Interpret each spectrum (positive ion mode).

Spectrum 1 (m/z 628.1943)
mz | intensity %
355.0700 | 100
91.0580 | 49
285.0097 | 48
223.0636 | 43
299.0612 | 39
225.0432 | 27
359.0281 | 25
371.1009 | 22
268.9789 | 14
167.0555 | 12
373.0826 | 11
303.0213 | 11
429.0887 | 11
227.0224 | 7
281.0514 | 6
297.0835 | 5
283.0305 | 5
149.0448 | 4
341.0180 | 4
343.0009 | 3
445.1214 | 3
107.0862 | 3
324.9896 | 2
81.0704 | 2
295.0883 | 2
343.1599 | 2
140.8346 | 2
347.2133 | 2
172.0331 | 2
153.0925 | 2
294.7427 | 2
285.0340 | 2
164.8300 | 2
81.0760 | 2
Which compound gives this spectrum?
Likely siloxane background ion. Estimated probability 0.95. RT = 690 s

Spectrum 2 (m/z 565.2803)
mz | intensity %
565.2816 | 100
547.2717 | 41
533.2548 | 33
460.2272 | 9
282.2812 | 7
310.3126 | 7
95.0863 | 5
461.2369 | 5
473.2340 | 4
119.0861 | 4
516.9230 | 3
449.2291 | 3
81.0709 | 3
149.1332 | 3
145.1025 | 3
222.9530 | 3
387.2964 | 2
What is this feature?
C34H37N4O4+; most likely C34H36N4O4 as [M+H]+. No structure assigned. Class: Tetrapyrroles and derivatives. Estimated probability 0.84. RT = 691 s.
Assigned peaks: 565.2816: C34H37N4O4+ (precursor); 547.2717: C34H35N4O3+ (H2O lost); 533.2548: C33H33N4O3+ (CH4O lost); 473.2340: C31H29N4O+ (C3H8O3 lost); 461.2369: C32H31NO2+•; 149.1332: C11H17+; 145.1025: C11H13+; 119.0861: C9H11+; 95.0863: C7H11+; 81.0709: C6H9+
Chance of each structure for C34H36N4O4 [M+H]+: C=Cc1c(C)c2cc3nc(c4c5nc(cc6[nH]c(cc1[nH]2)c(C)c6CC)C(C)=C5COC4=O)C(CCC(=O)OC)C3C, p=0.16; C=Cc1c2[nH]c(c1C)C=C1NC(=C3c4[nH]c(c(C)c4C(=O)C3C(=O)OC)C=c3[nH]c(c(C=O)c3CC)=C2)C(CC)C1C, p=0.06; C=Cc1c2[nH]c(c1C)C=C1NC(=C3c4[nH]c(c(C)c4C(=O)C3C=O)C=c3[nH]c(c(C)c3CC)=C2)C(CCC(=O)O)C1C, p=0.06; other, p=0.72

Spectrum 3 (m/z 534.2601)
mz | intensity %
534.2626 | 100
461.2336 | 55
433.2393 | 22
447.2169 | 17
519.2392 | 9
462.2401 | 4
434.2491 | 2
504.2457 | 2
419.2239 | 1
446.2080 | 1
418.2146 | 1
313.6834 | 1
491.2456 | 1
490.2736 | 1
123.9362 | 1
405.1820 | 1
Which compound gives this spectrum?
Formula candidates: C30H36N3O6+ 0.31. RT = 691 s

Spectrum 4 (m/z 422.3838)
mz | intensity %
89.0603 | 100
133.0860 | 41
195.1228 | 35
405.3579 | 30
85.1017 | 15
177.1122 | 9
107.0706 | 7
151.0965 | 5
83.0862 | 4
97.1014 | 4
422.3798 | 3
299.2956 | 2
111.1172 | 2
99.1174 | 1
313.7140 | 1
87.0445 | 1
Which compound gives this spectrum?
[M+NH4]+ of C23H48O5; a weak lead is 2-[2-[2-(2-pentadecoxyethoxy)ethoxy]ethoxy]ethanol, CCCCCCCCCCCCCCCOCCOCCOCCOCCO or something close to it. Class: Organooxygen compounds. Estimated probability 0.52. RT = 694 s.
Assigned peaks: 405.3579: C23H49O5+ (NH3 lost); 195.1228: C8H19O5+; 151.0965: C6H15O4+; 107.0706: C4H11O3+; 85.1017: C6H13+
Chance of each structure for C23H48O5 [M+NH4]+: 2-[2-[2-(2-pentadecoxyethoxy)ethoxy]ethoxy]ethanol, CCCCCCCCCCCCCCCOCCOCCOCCOCCO, p=0.52; other, p=0.48

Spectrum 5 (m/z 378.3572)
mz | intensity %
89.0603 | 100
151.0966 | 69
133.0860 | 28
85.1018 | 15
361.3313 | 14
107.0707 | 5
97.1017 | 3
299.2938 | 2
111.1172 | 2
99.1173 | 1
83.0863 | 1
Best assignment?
[M+NH4]+ of C21H44O4; a weak lead is 2-[2-(2-pentadecoxyethoxy)ethoxy]ethanol, CCCCCCCCCCCCCCCOCCOCCOCCO or something close to it. Class: Organooxygen compounds. Estimated probability 0.66. RT = 695 s.
Assigned peaks: 361.3313: C21H45O4+ (NH3 lost); 151.0966: C6H15O4+; 107.0707: C4H11O3+; 85.1018: C6H13+
Chance of each structure for C21H44O4 [M+NH4]+: 2-[2-(2-pentadecoxyethoxy)ethoxy]ethanol, CCCCCCCCCCCCCCCOCCOCCOCCO, p=0.66; other, p=0.34

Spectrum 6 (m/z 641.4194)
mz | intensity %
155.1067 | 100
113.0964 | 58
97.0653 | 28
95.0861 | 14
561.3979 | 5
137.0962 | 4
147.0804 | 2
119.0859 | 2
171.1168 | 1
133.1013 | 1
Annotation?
Tentatively Crassostreaxanthin A acetate, CC(=O)CC1CC(C)C(C)(CC(=O)C(C)=CC=CC(C)=CC=CC=C(C)C=CC=C(C)C#CC2=C(C)CC(OC(C)=O)CC2(C)C)O1 (C42H56O5, [M+H]+). Estimated probability 0.66. RT = 696 s.
Assigned peaks: 155.1067: C9H15O2+; 113.0964: C7H13O+; 97.0653: C6H9O+; 95.0861: C7H11+
Chance of each structure for C42H56O5 [M+H]+: Crassostreaxanthin A acetate, CC(=O)CC1CC(C)C(C)(CC(=O)C(C)=CC=CC(C)=CC=CC=C(C)C=CC=C(C)C#CC2=C(C)CC(OC(C)=O)CC2(C)C)O1, p=0.66; other, p=0.34

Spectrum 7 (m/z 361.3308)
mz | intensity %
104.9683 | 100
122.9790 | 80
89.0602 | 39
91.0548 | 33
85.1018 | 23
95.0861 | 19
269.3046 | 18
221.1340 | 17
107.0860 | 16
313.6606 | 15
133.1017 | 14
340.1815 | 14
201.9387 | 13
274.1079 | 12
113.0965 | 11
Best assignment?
Tentative composition C21H45O4+. This scan alone may not settle the call. RT = 696 s

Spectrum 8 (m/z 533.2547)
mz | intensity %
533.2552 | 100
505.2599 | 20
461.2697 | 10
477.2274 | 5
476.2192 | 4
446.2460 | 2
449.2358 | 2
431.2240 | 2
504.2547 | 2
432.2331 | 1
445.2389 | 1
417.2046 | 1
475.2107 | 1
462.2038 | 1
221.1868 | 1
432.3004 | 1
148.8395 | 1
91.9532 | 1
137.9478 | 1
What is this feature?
C33H33N4O3+; most likely C33H32N4O3 as [M+H]+. No structure assigned. Class: Tetrapyrroles and derivatives. Estimated probability 0.76. RT = 704 s.
Assigned peaks: 533.2552: C33H33N4O3+ (precursor); 505.2599: C32H33N4O2+ (CO lost); 449.2358: C29H29N4O+ (C4H4O2 lost); 445.2389: C30H29N4+ (C3H4O3 lost); 432.2331: C31H30NO+; 431.2240: C29H27N4+

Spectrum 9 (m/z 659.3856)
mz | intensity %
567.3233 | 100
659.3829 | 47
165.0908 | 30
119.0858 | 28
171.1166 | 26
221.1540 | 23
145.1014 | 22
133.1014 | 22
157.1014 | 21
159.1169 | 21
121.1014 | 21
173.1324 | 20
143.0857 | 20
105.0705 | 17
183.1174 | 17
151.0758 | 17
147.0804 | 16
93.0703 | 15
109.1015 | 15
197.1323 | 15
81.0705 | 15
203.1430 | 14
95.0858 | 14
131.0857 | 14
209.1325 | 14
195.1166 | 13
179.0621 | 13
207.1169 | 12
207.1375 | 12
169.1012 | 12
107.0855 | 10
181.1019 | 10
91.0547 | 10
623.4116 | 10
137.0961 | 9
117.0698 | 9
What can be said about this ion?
Low-mass fragments fit 173.1324 C13H17+, 169.1012 C13H13+, 159.1169 C12H15+, 157.1014 C12H13+, 145.1014 C11H13+, 143.0857 C11H11+, 137.0961 C9H13O+, 133.1014 C10H13+, 131.0857 C10H11+, 121.1014 C9H13+, 119.0858 C9H11+, 117.0698 C9H9+, 109.1015 C8H13+, 107.0855 C8H11+, 105.0705 C8H9+, 95.0858 C7H11+, 93.0703 C7H9+, 91.0547 C7H7+, 81.0705 C6H9+. RT = 711 s

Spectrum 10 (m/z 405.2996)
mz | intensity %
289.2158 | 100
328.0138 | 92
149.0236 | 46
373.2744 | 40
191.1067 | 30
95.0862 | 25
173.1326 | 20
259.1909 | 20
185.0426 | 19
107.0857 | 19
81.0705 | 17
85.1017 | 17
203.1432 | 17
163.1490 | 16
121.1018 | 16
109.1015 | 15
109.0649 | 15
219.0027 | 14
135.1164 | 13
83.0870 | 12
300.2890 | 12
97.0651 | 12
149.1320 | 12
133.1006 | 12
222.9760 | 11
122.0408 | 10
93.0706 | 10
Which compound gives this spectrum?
Tentative composition C25H41O4+. Estimated probability 0.90. RT = 711 s.
Assigned peaks: 373.2744: C24H37O3+ (CH4O lost); 259.1909: C14H27O4+; 203.1432: C14H19O+; 191.1067: C12H15O2+; 173.1326: C13H17+; 163.1490: C12H19+; 149.1320: C11H17+; 149.0236: C8H5O3+; 135.1164: C10H15+; 121.1018: C9H13+; 109.1015: C8H13+; 109.0649: C7H9O+; 107.0857: C8H11+; 97.0651: C6H9O+; 95.0862: C7H11+; 93.0706: C7H9+; 85.1017: C6H13+; 81.0705: C6H9+
Chance of each structure for C25H40O4 [M+H]+: CC(=O)OC(C)C1C(OC(C)=O)CC2C3CCC4CCCCC4(C)C3CCC21C, p=0.14; CC(=O)OC1CCC2(C)C(CCC3C2CCC2(C)C(C(C)OC(C)=O)CCC32)C1, p=0.07; CC(=O)OC1CCC(OC(C)=O)C(CC2(C)C(C)CCC3(C)C(C)=CCCC32)C1, p=0.06; other, p=0.73

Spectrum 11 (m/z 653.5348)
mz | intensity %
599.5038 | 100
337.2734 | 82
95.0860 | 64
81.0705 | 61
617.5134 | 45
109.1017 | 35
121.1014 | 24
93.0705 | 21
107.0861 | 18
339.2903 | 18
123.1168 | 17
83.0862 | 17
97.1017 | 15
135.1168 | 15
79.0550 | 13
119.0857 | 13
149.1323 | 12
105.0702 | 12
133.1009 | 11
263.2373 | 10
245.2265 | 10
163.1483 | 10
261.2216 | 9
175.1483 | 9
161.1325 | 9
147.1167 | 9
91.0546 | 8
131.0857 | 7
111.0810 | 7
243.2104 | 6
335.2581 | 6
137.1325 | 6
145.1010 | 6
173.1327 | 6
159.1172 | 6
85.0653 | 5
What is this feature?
Tentative composition C39H73O7+. RT = 713 s.
Assigned peaks: 599.5038: C39H67O4+ (3 H2O lost); 339.2903: C21H39O3+; 335.2581: C21H35O3+; 263.2373: C18H31O+; 261.2216: C18H29O+; 245.2265: C18H29+; 175.1483: C13H19+; 173.1327: C13H17+; 163.1483: C12H19+; 161.1325: C12H17+; 159.1172: C12H15+; 149.1323: C11H17+; 147.1167: C11H15+; 145.1010: C11H13+; 137.1325: C10H17+; 135.1168: C10H15+; 133.1009: C10H13+; 131.0857: C10H11+; 123.1168: C9H15+; 121.1014: C9H13+; 119.0857: C9H11+; 111.0810: C7H11O+; 109.1017: C8H13+; 107.0861: C8H11+; 105.0702: C8H9+; 97.1017: C7H13+; 95.0860: C7H11+; 93.0705: C7H9+; 91.0546: C7H7+; 85.0653: C5H9O+; 83.0862: C6H11+; 81.0705: C6H9+; 79.0550: C6H7+

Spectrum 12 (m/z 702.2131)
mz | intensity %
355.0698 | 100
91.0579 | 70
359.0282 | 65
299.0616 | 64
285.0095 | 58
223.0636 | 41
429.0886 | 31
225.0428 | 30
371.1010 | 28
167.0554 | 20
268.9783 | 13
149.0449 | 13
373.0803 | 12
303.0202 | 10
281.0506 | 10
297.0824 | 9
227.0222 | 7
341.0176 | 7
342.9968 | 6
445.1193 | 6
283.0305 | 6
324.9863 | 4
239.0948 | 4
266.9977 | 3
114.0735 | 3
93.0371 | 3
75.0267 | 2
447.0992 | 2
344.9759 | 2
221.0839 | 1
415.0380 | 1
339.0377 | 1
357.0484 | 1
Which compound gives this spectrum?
Likely siloxane background ion. Estimated probability 0.95. RT = 714 s

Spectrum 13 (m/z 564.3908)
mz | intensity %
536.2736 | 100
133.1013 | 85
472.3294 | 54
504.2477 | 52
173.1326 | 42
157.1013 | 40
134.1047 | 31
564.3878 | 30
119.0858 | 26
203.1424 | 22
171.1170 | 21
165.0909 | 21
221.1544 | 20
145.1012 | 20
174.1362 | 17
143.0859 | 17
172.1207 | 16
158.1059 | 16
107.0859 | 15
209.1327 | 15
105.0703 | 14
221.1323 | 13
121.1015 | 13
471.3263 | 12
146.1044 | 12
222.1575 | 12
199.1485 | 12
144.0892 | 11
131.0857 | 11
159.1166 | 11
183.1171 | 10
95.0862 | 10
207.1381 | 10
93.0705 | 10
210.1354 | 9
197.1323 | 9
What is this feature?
Tentative composition C40H51O2+. What was isolated is the M+1 isotope of that ion. Estimated probability 0.77. RT = 719 s

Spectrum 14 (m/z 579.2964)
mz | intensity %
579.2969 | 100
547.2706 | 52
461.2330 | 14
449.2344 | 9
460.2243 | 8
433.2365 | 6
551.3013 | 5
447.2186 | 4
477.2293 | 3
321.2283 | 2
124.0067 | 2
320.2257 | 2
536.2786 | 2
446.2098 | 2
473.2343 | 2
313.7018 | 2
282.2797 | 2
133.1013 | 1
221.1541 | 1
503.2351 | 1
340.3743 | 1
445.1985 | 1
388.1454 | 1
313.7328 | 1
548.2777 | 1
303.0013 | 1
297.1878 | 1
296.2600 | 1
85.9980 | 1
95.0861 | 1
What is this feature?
C35H39N4O4+; most likely C35H38N4O4 as [M+H]+. No structure assigned. Class: Tetrapyrroles and derivatives. Estimated probability 0.89. RT = 722 s.
Assigned peaks: 579.2969: C35H39N4O4+ (precursor); 547.2706: C34H35N4O3+ (CH4O lost); 477.2293: C30H29N4O2+; 461.2330: C27H31N3O4+•; 460.2243: C27H30N3O4+; 449.2344: C29H29N4O+; 447.2186: C29H27N4O+; 433.2365: C26H31N3O3+•
Chance of each structure for C35H38N4O4 [M+H]+: C=Cc1c2[nH]c(c1C)C=C1NC(=C3c4[nH]c(c(C)c4C(=O)C3C(=O)OC)C=c3[nH]c(c(C)c3CC)=C2)C(CCC=O)C1C, p=0.26; C=Cc1c2[nH]c(c1C)C=C1NC(=C3c4[nH]c(c(C)c4C(=O)C3C(=O)OC)C=c3[nH]c(c(C=O)c3CC)=C2)C(CCC)C1C, p=0.07; C=C1C(=O)c2c(C)c3cc4nc(cc5nc(cc6[nH]c(c1c2[nH]3)C(CCC(=O)OC)C6C)C(C)=C5COC)C(C)=C4CC, p=0.06; other, p=0.61

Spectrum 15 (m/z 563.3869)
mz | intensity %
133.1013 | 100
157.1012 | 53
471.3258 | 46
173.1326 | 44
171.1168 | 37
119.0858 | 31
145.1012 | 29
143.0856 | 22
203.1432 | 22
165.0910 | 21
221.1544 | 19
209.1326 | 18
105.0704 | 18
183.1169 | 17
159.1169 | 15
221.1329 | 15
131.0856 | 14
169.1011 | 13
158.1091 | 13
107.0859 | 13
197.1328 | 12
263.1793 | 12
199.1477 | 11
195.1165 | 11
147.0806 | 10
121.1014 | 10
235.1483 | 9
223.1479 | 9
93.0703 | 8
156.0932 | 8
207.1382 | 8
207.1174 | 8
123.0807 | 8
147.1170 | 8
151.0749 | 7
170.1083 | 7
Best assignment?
C40H51O2+; most likely C40H50O2 as [M+H]+. No structure assigned. Class: Prenol lipids. Estimated probability 0.80. RT = 724 s.
Assigned peaks: 471.3258: C33H43O2+ (C7H8 lost); 263.1793: C20H23+; 235.1483: C18H19+; 223.1479: C17H19+; 221.1544: C14H21O2+; 221.1329: C17H17+; 209.1326: C16H17+; 207.1382: C13H19O2+; 207.1174: C16H15+; 203.1432: C14H19O+; 197.1328: C15H17+; 195.1165: C15H15+; 183.1169: C14H15+; 173.1326: C13H17+; 171.1168: C13H15+; 169.1011: C13H13+; 165.0910: C10H13O2+; 159.1169: C12H15+; 158.1091: C12H14+•; 157.1012: C12H13+; 151.0749: C9H11O2+; 147.1170: C11H15+; 147.0806: C10H11O+; 145.1012: C11H13+; 143.0856: C11H11+; 133.1013: C10H13+; 131.0856: C10H11+; 123.0807: C8H11O+; 121.1014: C9H13+; 119.0858: C9H11+; 107.0859: C8H11+; 105.0704: C8H9+; 93.0703: C7H9+

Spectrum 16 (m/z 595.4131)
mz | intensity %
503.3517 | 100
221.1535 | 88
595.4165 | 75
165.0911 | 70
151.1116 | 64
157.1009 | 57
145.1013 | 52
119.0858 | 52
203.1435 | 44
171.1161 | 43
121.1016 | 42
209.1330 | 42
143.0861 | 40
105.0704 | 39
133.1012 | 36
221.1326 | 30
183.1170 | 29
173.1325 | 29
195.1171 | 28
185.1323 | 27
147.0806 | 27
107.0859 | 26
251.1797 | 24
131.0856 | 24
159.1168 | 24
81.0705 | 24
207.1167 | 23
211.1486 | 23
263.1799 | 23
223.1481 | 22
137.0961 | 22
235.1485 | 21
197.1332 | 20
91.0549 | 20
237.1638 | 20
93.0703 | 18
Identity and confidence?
Low-mass fragments fit 173.1325 C13H17+, 145.1013 C11H13+, 143.0861 C11H11+, 137.0961 C9H13O+, 133.1012 C10H13+, 131.0856 C10H11+, 121.1016 C9H13+, 119.0858 C9H11+, 107.0859 C8H11+, 105.0704 C8H9+, 93.0703 C7H9+, 91.0549 C7H7+, 81.0705 C6H9+. Possible markers: 91.0549 (benzyl or tropylium). RT = 725 s

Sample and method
Source given for the study: environmental samples
MS platform: Q Exactive
Preparation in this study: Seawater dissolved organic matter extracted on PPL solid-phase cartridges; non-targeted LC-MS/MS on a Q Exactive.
Extract: PPL solid-phase extraction
Setting: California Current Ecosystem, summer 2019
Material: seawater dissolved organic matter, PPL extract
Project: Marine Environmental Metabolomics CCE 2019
